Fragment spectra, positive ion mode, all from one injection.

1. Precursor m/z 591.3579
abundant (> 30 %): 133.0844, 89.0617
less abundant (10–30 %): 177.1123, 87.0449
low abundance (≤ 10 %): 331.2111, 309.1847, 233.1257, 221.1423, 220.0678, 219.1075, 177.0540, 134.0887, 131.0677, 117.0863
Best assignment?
Likely HO-PEG13-OH, OCCOCCOCCOCCOCCOCCOCCOCCOCCOCCOCCOCCOCCO (C26H54O14, [M+H]+). This scan alone may not settle the call. Observed at 3.4 min.
Chance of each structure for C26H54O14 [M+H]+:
- 0.79 HO-PEG13-OH, OCCOCCOCCOCCOCCOCCOCCOCCOCCOCCOCCOCCOCCO
- 0.21 not listed
Peak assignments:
- 177.1123 = C8H17O4+
- 177.0540 = C10H9O3+
- 133.0844 = C6H13O3+
- 87.0449 = C4H7O2+

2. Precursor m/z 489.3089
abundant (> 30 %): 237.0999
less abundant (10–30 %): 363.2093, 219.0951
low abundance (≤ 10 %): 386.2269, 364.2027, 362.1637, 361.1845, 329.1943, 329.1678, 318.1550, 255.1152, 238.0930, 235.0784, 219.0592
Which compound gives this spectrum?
Likely formula C25H42ClNO5 ([M+NH4]+, ion C25H46ClN2O5+). Observed at 4.8 min.
Chance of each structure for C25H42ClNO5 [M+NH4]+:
- 0.39 Luquilloamide G, CC(=O)OC1C(C)C(C)(O)C(C(=CCl)CCNC(=O)CCCCC(C)(C)C)C(=O)C1(C)C
- 0.61 not listed
Peak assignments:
- 386.2269 = C24H33ClNO+
- 363.2093 = C22H32ClO2+
- 361.1845 = C17H30ClN2O4+
- 329.1943 = C17H30ClN2O2+

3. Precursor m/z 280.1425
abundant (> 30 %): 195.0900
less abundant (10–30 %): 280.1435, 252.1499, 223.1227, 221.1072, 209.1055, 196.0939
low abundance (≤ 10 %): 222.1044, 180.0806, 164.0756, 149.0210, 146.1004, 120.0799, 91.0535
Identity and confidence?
[M+H]+ of C17H17N3O; best candidate, uncertain: CN1CCN2c3ncccc3Cc3ccccc3C2C1=O. Observed at 3.6 min.
Chance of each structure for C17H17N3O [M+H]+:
- 0.66 CN1CCN2c3ncccc3Cc3ccccc3C2C1=O
- 0.34 not listed
Peak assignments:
- 280.1435 = precursor
- 252.1499 = C16H18N3+ (loss of CO)
- 223.1227 = C15H15N2+ (loss of C2H3NO)
- 221.1072 = C15H13N2+ (loss of C2H5NO)
- 209.1055 = C14H13N2+ (loss of C3H5NO)
- 195.0900 = C13H11N2+ (loss of C4H7NO)
- 180.0806 = C13H10N+
- 120.0799 = C8H10N+
- 91.0535 = C7H7+

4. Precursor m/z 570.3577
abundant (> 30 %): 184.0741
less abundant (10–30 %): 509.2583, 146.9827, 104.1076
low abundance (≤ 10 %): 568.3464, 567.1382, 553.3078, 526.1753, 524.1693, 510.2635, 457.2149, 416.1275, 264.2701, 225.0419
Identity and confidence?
Likely formula C30H52NO7P ([M+H]+, ion C30H53NO7P+). Likely class: Glycerophospholipids. Observed at 6.7 min.
Peak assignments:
- 264.2701 = C18H34N+
- 146.9827 = C4H4O4P+
- 104.1076 = C5H14NO+

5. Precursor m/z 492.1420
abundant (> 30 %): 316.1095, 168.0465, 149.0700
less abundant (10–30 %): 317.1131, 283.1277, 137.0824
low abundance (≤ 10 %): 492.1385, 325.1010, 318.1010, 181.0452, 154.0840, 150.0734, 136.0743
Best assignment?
Ion formula probably C22H26N3O8S+. Observed at 2.7 min.
Chance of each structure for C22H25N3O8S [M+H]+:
- 0.10 COc1ccc2nc(SCc3ncc(C)c(OC4OC(C(=O)O)C(O)C(O)C4O)c3C)[nH]c2c1 (in silico)
- 0.90 not listed
Peak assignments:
- 492.1385 = precursor
- 316.1095 = C16H18N3O2S+
- 181.0452 = C4H9N2O6+
- 168.0465 = C8H10NOS+
- 154.0840 = C8H12NO2+
- 149.0700 = C8H9N2O+
- 136.0743 = C8H10NO+

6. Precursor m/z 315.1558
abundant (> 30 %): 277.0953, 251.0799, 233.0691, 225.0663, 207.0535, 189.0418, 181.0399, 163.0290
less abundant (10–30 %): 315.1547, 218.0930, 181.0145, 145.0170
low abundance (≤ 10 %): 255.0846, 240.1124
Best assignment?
Formula: undetermined. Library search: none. Observed at 3.4 min.

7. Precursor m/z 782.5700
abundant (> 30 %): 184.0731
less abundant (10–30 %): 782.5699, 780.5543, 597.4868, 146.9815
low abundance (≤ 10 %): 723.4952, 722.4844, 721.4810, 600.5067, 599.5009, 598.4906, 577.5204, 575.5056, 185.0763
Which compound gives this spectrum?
Ion formula probably C42H82NNaO8P+. Likely class: Glycerophospholipids. Observed at 8.3 min.
Peak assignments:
- 782.5699 = precursor
- 723.4952 = C39H73NaO8P+ (loss of C3H9N)
- 575.5056 = C37H67O4+
- 146.9815 = C2H5NaO4P+

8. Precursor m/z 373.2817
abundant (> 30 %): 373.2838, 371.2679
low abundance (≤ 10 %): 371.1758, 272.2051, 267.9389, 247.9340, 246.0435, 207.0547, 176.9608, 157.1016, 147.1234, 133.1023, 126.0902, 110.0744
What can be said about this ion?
By mass alone: 147.1234 C5H15N4O+. Ranked ion formulas (unconfirmed): C18H37N4O4+ (score 0.09, explains 51%). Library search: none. Observed at 3.9 min.

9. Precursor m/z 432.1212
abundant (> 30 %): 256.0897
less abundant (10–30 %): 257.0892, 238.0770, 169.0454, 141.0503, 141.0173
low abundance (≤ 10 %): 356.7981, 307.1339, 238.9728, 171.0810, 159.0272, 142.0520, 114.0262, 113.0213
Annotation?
Precursor loses C6H8O6 to 256.0897. Ranked ion formulas (unconfirmed): C20H22N3O6S+ (score 0.23, explains 92%). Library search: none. Observed at 2.6 min.

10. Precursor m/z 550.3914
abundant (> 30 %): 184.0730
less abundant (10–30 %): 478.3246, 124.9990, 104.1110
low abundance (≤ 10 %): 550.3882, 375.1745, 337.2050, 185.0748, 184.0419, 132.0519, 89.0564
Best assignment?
Likely the lipid LPC 20:1 (C28H56NO7P, [M+H]+). This scan alone may not settle the call. Observed at 7.4 min.
Peak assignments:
- 550.3882 = precursor
- 478.3246 = C24H49NO6P+ (loss of C4H8O)
- 124.9990 = C2H6O4P+

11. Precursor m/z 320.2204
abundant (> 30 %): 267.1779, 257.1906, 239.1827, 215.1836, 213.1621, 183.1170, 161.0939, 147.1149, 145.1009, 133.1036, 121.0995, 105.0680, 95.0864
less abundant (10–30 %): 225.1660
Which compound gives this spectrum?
By mass alone: 95.0864 C7H11+. Formula: undetermined. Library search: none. Observed at 4.6 min.

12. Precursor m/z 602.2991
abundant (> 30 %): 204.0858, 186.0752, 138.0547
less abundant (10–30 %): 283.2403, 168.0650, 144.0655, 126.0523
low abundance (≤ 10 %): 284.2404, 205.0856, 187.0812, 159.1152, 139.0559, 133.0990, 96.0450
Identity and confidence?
Ion formula probably C29H48NO10S+. Observed at 4.0 min.
Peak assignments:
- 284.2404 = C17H34NS+
- 283.2403 = C21H31+
- 205.0856 = C12H13O3+
- 204.0858 = C8H14NO5+
- 186.0752 = C8H12NO4+
- 168.0650 = C8H10NO3+
- 159.1152 = C12H15+
- 144.0655 = C6H10NO3+
- 138.0547 = C7H8NO2+
- 133.0990 = C10H13+
- 96.0450 = C5H6NO+

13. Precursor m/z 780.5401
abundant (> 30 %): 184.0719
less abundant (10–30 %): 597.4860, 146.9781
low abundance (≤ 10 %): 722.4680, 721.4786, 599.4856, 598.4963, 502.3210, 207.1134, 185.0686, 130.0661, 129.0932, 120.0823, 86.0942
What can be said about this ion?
Ion formula probably C42H80NNaO8P+. Observed at 5.9 min.
Peak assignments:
- 722.4680 = C38H70NNaO8P+ (loss of C4H10)
- 721.4786 = C39H71NaO8P+ (loss of C3H9N)
- 130.0661 = C9H8N+
- 86.0942 = C5H12N+

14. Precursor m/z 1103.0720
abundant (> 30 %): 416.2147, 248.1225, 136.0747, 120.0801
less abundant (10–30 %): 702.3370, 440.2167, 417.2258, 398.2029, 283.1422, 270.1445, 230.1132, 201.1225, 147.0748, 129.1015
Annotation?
Formula: undetermined. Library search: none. Observed at 5.6 min.

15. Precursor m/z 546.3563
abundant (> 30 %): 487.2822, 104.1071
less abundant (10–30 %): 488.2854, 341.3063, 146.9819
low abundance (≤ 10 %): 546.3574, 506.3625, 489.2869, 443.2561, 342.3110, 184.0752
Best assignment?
A weak lead: LPC 18:0, C26H54NO7P, [M+Na]+. Observed at 7.2 min.
Peak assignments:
- 487.2822 = C23H45NaO7P+ (loss of C3H9N)
- 184.0752 = C12H10NO+
- 104.1071 = C5H14NO+

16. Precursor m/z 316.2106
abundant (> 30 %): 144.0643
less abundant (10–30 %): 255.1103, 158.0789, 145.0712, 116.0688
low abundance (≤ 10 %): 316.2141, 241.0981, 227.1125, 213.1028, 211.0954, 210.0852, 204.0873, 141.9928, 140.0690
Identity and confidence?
Likely formula C16H29NO5 ([M+H]+, ion C16H30NO5+). Likely class: Carboxylic acids and derivatives. Observed at 4.3 min.
Peak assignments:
- 316.2141 = precursor
- 204.0873 = C8H14NO5+
- 158.0789 = C7H12NO3+
- 144.0643 = C6H10NO3+
- 140.0690 = C7H10NO2+
- 116.0688 = C5H10NO2+

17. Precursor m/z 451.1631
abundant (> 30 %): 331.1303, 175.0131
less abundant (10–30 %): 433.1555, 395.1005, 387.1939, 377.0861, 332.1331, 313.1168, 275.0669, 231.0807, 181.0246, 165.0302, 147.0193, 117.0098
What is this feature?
Ion formula probably C19H33O8P2+. Observed at 5.1 min.
Peak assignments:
- 433.1555 = C19H31O7P2+ (loss of H2O)
- 395.1005 = C15H25O8P2+ (loss of C4H8)
- 377.0861 = C15H23O7P2+ (loss of C4H10O)
- 313.1168 = C15H22O5P+
- 231.0807 = C17H11O+
- 181.0246 = C5H10O5P+
- 175.0131 = C6H8O4P+
- 165.0302 = C5H10O4P+
- 147.0193 = C5H8O3P+

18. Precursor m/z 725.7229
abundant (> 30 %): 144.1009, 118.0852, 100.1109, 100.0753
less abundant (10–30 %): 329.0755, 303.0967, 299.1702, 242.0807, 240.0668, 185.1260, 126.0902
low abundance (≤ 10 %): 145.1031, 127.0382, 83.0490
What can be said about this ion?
By mass alone: 118.0852 C5H12NO2+, 100.1109 C6H14N+. Formula: undetermined. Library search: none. Observed at 2.5 min.

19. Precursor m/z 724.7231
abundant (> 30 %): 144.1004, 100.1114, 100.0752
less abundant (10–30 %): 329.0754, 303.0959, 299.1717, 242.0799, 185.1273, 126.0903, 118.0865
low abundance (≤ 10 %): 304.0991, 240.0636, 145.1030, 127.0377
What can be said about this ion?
By mass alone: 118.0865 C5H12NO2+, 100.1114 C6H14N+. Ranked ion formulas (unconfirmed): C46H94NO4+ (score 0.32, explains 70%). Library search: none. Observed at 2.5 min.

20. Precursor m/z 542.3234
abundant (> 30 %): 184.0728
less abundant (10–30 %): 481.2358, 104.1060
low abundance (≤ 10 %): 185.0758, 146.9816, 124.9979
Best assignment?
Likely the lipid LPC 20:5 (C28H48NO7P, [M+H]+). Observed at 6.1 min.
Peak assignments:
- 124.9979 = C2H6O4P+
- 104.1060 = C5H14NO+

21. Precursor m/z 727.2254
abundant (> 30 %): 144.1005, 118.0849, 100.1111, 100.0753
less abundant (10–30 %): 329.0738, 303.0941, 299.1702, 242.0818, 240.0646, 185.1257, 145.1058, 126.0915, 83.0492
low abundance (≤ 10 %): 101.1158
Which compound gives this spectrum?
By mass alone: 118.0849 C5H12NO2+, 100.1111 C6H14N+. Formula: undetermined. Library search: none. Observed at 2.5 min.

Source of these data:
Source: Homo sapiens
MS platform: maXis
Study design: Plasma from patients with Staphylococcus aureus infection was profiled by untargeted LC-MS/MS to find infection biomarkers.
Material: plasma
Title: S aureus infection biomarkers
